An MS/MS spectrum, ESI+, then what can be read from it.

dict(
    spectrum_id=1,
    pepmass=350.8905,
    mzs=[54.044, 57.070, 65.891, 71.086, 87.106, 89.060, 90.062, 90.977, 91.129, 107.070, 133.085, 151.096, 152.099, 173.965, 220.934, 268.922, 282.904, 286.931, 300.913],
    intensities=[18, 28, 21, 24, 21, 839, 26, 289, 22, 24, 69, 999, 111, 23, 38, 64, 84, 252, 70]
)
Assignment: Reads as inorganic or metal-containing ion. A better scan would help confirm this. Eluted at 5.5 min.

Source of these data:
Preparation in this study: Cell extracts analysed by UPLC (ACQUITY I-Class) coupled to Q Exactive HRMS/MS in positive ionisation mode; apolar metabolites focused.
Sample: method: positive mode LC-MS, Q Exactive; run type: pooled QC
Title: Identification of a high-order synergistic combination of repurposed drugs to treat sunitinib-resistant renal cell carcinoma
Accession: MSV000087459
